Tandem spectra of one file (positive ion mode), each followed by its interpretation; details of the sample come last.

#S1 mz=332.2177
large, above 15% of base peak: 173.128 [C8H17N2O2+]; 86.096 [C5H12N+]; 201.123 [C9H17N2O3+]
small, below 15%: 174.132; 60.045 [C2H6NO+]; 132.102 [C6H14NO2+]; 87.055 [C3H7N2O+]; 84.081 [C5H10N+]; 128.107 [C7H14NO+]; 70.065 [C4H8N+]; 120.081 [C8H10N+]; 72.081; 219.134; 116.070; 87.100; 130.086; 272.185; 202.126
Assignment: Tentatively Ser-Ile-Leu, CCC(C)C(NC(=O)C(N)CO)C(=O)NC(CC(C)C)C(=O)O or a related isomer (C15H29N3O5, [M+H]+). Likely class: Carboxylic acids and derivatives. Observed at 2.2 min.
Candidates for C15H29N3O5 [M+H]+, with the chance of each: Ser-Ile-Ile, CCC(C)C(NC(=O)C(NC(=O)C(N)CO)C(C)CC)C(=O)O: 0.16; Ser-Ile-Leu, CCC(C)C(NC(=O)C(N)CO)C(=O)NC(CC(C)C)C(=O)O: 0.10; Ser-Leu-Leu, CC(C)CC(NC(=O)C(CC(C)C)NC(=O)C(N)CO)C(=O)O: 0.04; Ser-Leu-Ile, CCC(C)C(NC(=O)C(CC(C)C)NC(=O)C(N)CO)C(=O)O: 0.04; other: 0.66

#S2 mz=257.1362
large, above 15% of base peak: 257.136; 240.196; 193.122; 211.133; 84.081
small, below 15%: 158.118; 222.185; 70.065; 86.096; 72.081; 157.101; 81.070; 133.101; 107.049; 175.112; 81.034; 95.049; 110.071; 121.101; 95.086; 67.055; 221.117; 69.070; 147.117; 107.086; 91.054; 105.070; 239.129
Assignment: By mass alone: 157.101 C12H13+, 147.117 C11H15+, 133.101 C10H13+, 107.086 C8H11+, 105.070 C8H9+, 95.086 C7H11+, 91.054 C7H7+, 86.096 C5H12N+, 84.081 C5H10N+, 81.070 C6H9+, 72.081 C4H10N+, 70.065 C4H8N+, 69.070 C5H9+, 67.055 C5H7+. Commonly read as 84.081 (lysine or pipecolate immonium), though other structures fit. Observed at 2.2 min.

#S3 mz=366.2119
large, above 15% of base peak: 136.062 [C5H6N5+]; 366.212 [precursor]; 84.081 [C5H10N+]; 86.097 [C5H12N+]
small, below 15%: 72.081 [C4H10N+]; 130.086 [C6H12NO2+]; 70.065 [C4H8N+]; 236.165 [C14H22NO2+]; 348.203 [C17H26N5O3+ loss of H2O]; 120.081 [C8H10N+]; 218.154 [C14H20NO+]; 137.066; 110.071 [C5H8N3+]; 330.192 [C17H24N5O2+ loss of 2 H2O]; 129.102; 176.106; 116.071; 349.207; 84.045; 147.114; 221.128; 121.084; 249.122; 74.060
Assignment: C17H28N5O4+; most likely C17H27N5O4 as [M+H]+. No structure assigned. Observed at 2.2 min.

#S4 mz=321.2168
large, above 15% of base peak: 321.217 [precursor]; 84.081 [C5H10N+]; 150.128 [C10H16N+]; 130.086 [C6H12NO2+]; 86.097 [C5H12N+]
small, below 15%: 126.091 [C7H12NO+]; 70.065 [C4H8N+]; 136.075 [C8H10NO+]; 72.081 [C4H10N+]; 120.081 [C8H10N+]; 116.070 [C5H10NO2+]; 85.065 [C5H9O+]; 60.045 [C2H6NO+]; 277.226 [C17H29N2O+ loss of CO2]; 164.070 [C9H10NO2+]; 279.206 [C16H27N2O2+ loss of C2H2O]; 172.097 [C8H14NO3+]; 110.071; 182.081 [C9H12NO3+]; 150.055 [C8H8NO2+]; 128.107 [C7H14NO+]; 129.102 [C6H13N2O+]; 151.132; 84.044 [C4H6NO+]; 240.159 [C13H22NO3+ loss of C5H7N]; 69.070 [C5H9+]; 102.055 [C4H8NO2+]; 55.055 [C4H7+]
Assignment: C18H29N2O3+; most likely C18H28N2O3 as [M+H]+. No structure assigned. Observed at 2.2 min.

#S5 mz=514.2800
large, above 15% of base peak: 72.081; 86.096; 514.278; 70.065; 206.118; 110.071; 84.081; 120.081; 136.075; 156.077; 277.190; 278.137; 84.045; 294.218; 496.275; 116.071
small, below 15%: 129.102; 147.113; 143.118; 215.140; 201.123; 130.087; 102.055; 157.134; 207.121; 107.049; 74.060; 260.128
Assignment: By mass alone: 120.081 C8H10N+, 116.071 C5H10NO2+, 102.055 C4H8NO2+, 86.096 C5H12N+, 84.081 C5H10N+, 84.045 C4H6NO+, 74.060 C3H8NO+, 72.081 C4H10N+, 70.065 C4H8N+. Commonly read as 120.081 (phenylalanine immonium), 86.096 (leucine or isoleucine immonium), 84.081 (lysine or pipecolate immonium), though other structures fit. Observed at 2.2 min.

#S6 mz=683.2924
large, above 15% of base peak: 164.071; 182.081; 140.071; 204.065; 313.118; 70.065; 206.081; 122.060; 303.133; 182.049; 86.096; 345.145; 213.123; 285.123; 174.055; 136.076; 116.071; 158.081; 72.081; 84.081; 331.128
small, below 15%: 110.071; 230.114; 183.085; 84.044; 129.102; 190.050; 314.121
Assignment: By mass alone: 116.071 C5H10NO2+, 86.096 C5H12N+, 84.081 C5H10N+, 84.044 C4H6NO+, 72.081 C4H10N+, 70.065 C4H8N+. Commonly read as 86.096 (leucine or isoleucine immonium), 84.081 (lysine or pipecolate immonium), 70.065 (proline immonium), though other structures fit. Observed at 2.2 min.

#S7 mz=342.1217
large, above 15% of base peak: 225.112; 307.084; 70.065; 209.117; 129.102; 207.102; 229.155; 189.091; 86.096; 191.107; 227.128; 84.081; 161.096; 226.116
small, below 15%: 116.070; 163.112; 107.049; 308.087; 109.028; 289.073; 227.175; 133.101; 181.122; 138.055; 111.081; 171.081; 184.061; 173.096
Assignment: Tentative composition C12H24NO8S+. Some main peaks are unassigned, so the spectrum may be mixed. Observed at 2.2 min.

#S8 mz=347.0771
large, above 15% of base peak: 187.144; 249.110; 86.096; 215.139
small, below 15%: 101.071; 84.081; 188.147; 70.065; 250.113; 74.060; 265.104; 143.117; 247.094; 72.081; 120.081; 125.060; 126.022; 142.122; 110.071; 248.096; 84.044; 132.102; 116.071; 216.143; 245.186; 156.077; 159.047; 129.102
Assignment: By mass alone: 120.081 C8H10N+, 101.071 C4H9N2O+, 86.096 C5H12N+, 84.081 C5H10N+, 84.044 C4H6NO+, 74.060 C3H8NO+, 72.081 C4H10N+, 70.065 C4H8N+. Commonly read as 86.096 (leucine or isoleucine immonium), though other structures fit. Observed at 2.2 min.

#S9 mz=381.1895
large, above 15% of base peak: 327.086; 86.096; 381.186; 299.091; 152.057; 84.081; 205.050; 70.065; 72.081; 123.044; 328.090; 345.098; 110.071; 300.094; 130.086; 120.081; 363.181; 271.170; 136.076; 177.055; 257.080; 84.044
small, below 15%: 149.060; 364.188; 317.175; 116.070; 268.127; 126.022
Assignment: Neutral losses: H2O to 363.181, CH2O2 + H2O to 317.175. By mass alone: 120.081 C8H10N+, 116.070 C5H10NO2+, 86.096 C5H12N+, 84.081 C5H10N+, 84.044 C4H6NO+, 72.081 C4H10N+, 70.065 C4H8N+. Commonly read as 120.081 (phenylalanine immonium), 86.096 (leucine or isoleucine immonium), 84.081 (lysine or pipecolate immonium), though other structures fit. Observed at 2.2 min.

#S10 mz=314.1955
large, above 15% of base peak: 128.071 [C6H10NO2+]; 126.055 [C6H8NO2+]; 84.081 [C5H10N+]
small, below 15%: 86.097 [C5H12N+]; 177.055; 123.044 [C7H7O2+]; 269.190; 70.065 [C4H8N+]; 314.198 [precursor]; 130.086 [C6H12NO2+]; 100.076 [C5H10NO+]; 191.070; 188.071; 72.081 [C4H10N+]; 287.116; 251.179; 184.060 [C8H10NO4+]; 146.060 [C9H8NO+]; 110.071; 149.060 [C9H9O2+]; 116.070 [C5H10NO2+]; 268.191 [C15H26NO3+ loss of CH2O2]; 129.074; 84.045 [C4H6NO+]; 95.086; 120.081; 268.097; 161.060
Assignment: Ion formula C16H28NO5+; adduct and structure open. A better scan would help confirm this. Observed at 2.2 min.

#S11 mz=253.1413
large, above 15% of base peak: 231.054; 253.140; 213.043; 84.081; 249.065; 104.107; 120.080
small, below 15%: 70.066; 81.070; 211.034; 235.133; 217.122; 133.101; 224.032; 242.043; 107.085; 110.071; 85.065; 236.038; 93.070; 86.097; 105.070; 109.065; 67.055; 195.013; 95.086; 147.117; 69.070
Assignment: By mass alone: 120.080 C8H10N+, 104.107 C5H14NO+, 86.097 C5H12N+, 84.081 C5H10N+, 81.070 C6H9+, 70.066 C4H8N+, 67.055 C5H7+. Commonly read as 120.080 (phenylalanine immonium), 104.107 (choline), 84.081 (lysine or pipecolate immonium), though other structures fit. Observed at 2.2 min.

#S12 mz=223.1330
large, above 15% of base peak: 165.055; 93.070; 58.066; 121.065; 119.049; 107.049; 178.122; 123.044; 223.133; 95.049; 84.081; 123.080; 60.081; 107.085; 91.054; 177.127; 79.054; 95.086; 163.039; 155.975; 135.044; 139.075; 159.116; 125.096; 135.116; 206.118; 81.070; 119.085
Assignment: Neutral losses: CH2O2 to 177.127, CH2O2 + H2O to 159.116. By mass alone: 159.116 C12H15+, 135.116 C10H15+, 119.085 C9H11+, 107.085 C8H11+, 95.086 C7H11+, 93.070 C7H9+, 91.054 C7H7+, 84.081 C5H10N+, 81.070 C6H9+, 79.054 C6H7+, 60.081 C3H10N+, 58.066 C3H8N+. Commonly read as 91.054 (benzyl or tropylium), 84.081 (lysine or pipecolate immonium), though other structures fit. Observed at 2.2 min.

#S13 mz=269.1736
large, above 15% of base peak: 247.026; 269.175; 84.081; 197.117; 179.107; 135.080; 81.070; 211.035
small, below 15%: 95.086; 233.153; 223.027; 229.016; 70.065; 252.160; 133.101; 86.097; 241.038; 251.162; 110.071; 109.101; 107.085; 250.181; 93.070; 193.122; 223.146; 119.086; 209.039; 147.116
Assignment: Neutral losses: 2 H2O to 233.153. By mass alone: 147.116 C11H15+, 133.101 C10H13+, 119.086 C9H11+, 109.101 C8H13+, 107.085 C8H11+, 95.086 C7H11+, 93.070 C7H9+, 86.097 C5H12N+, 84.081 C5H10N+, 81.070 C6H9+, 70.065 C4H8N+. Commonly read as 84.081 (lysine or pipecolate immonium), though other structures fit. Observed at 2.2 min.

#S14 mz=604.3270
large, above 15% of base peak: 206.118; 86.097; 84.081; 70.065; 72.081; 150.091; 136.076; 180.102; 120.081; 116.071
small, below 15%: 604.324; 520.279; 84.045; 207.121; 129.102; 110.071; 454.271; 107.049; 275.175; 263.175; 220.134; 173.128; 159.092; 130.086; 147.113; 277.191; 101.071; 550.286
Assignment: By mass alone: 159.092 C10H11N2+, 120.081 C8H10N+, 116.071 C5H10NO2+, 86.097 C5H12N+, 84.081 C5H10N+, 84.045 C4H6NO+, 72.081 C4H10N+, 70.065 C4H8N+. Commonly read as 120.081 (phenylalanine immonium), 86.097 (leucine or isoleucine immonium), 84.081 (lysine or pipecolate immonium), though other structures fit. Observed at 2.2 min.

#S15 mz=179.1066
large, above 15% of base peak: 119.086 [C9H11+ loss of C2H4O2]; 119.049 [C8H7O+ loss of C3H8O]; 91.054 [C7H7+ loss of C4H8O2]; 133.101 [C10H13+ loss of CH2O2]; 179.107 [precursor]; 58.066
small, below 15%: 161.096 [C11H13O+ loss of H2O]; 120.089; 137.096 [C9H13O+ loss of C2H2O]; 117.070 [C9H9+ loss of C2H6O2]; 105.070 [C8H9+ loss of C3H6O2]; 134.105; 120.052; 92.058; 162.100; 121.065
Assignment: C11H15O2+; most likely C11H14O2 as [M+H]+. No structure assigned. Observed at 2.3 min.

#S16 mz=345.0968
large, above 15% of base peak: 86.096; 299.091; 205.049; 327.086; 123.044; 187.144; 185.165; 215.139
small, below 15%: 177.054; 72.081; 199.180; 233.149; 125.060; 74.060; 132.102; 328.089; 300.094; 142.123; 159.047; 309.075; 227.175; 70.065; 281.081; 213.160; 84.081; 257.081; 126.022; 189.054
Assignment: Neutral losses: H2O to 327.086, CH2O2 to 299.091. By mass alone: 86.096 C5H12N+, 84.081 C5H10N+, 74.060 C3H8NO+, 72.081 C4H10N+, 70.065 C4H8N+. Commonly read as 86.096 (leucine or isoleucine immonium), though other structures fit. Observed at 2.3 min.

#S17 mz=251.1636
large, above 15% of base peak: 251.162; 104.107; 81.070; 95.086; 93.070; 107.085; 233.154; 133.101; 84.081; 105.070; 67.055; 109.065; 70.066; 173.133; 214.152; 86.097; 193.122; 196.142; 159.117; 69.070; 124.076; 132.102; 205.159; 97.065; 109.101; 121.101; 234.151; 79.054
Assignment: Neutral losses: H2O to 233.154, CH2O2 to 205.159. By mass alone: 173.133 C13H17+, 159.117 C12H15+, 133.101 C10H13+, 109.101 C8H13+, 107.085 C8H11+, 105.070 C8H9+, 104.107 C5H14NO+, 95.086 C7H11+, 93.070 C7H9+, 86.097 C5H12N+, 84.081 C5H10N+, 81.070 C6H9+, 79.054 C6H7+, 70.066 C4H8N+, 69.070 C5H9+, 67.055 C5H7+. Commonly read as 104.107 (choline), 86.097 (leucine or isoleucine immonium), 84.081 (lysine or pipecolate immonium), though other structures fit. Observed at 2.3 min.

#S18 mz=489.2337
large, above 15% of base peak: 489.234 [precursor]; 70.065 [C4H8N+]; 113.071 [C5H9N2O+]; 86.097 [C5H12N+]; 297.111 [C18H17O4+]
small, below 15%: 255.101 [C16H15O3+]; 471.223 [C24H31N4O6+ loss of H2O]; 72.081 [C4H10N+]; 84.081 [C5H10N+]; 112.087 [C5H10N3+]; 219.065; 103.039 [C4H7O3+]; 129.113 [C5H13N4+]; 130.086 [C6H12NO2+]; 120.081 [C8H10N+]; 394.164 [C23H24NO5+ loss of CH9N3O2]; 366.171 [C22H24NO4+]; 409.177 [C23H25N2O5+ loss of CH8N2O2]; 133.086; 472.221; 116.070 [C5H10NO2+]; 71.069; 110.071 [C5H8N3+]; 136.076 [C8H10NO+]; 89.060; 201.124 [C9H17N2O3+]; 354.171 [C21H24NO4+]; 256.106
Assignment: C24H33N4O7+; most likely C24H32N4O7 as [M+H]+. No structure assigned. A better scan would help confirm this. Observed at 2.3 min.

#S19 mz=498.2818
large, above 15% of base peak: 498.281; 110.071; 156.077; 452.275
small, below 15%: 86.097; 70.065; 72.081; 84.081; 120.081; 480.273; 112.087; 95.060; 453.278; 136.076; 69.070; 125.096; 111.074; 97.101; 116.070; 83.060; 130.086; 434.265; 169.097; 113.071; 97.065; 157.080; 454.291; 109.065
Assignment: Neutral losses: H2O to 480.273, CH2O2 to 452.275. Formula candidates: C24H40N3O8+, score 0.53. If right, neutral C24H39N3O8, [M+H]+. If C24H40N3O8+: fragments: 480.273 C24H38N3O7+, 454.291 C23H40N3O6+, 452.275 C23H38N3O6+, 434.265 C23H36N3O5+, 169.097 C8H13N2O2+, 156.077 C6H10N3O2+, 136.076 C8H10NO+, 130.086 C6H12NO2+, 125.096 C8H13O+, 120.081 C8H10N+, 116.070 C5H10NO2+, 113.071 C5H9N2O+, 112.087 C5H10N3+, 110.071 C5H8N3+, 109.065 C7H9O+, 97.101 C7H13+, 97.065 C6H9O+, 95.060 C5H7N2+, 86.097 C5H12N+, 84.081 C5H10N+, 83.060 C4H7N2+, 72.081 C4H10N+, 70.065 C4H8N+, 69.070 C5H9+. Observed at 2.3 min.

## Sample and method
Organism: Mus musculus
MS platform: Q Exactive
Preparation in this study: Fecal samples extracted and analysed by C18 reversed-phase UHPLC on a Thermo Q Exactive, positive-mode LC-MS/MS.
Sample metadata: treatment: control (no sleep disruption); latitude and longitude as deposited: 42.06 N, 87.67 W; medium: regular chow diet; material: feces; method: C18 RP UHPLC, Q Exactive, positive mode; time: before sleep disruption; strain: C57BL/6N
Title: ONR MouseStudy
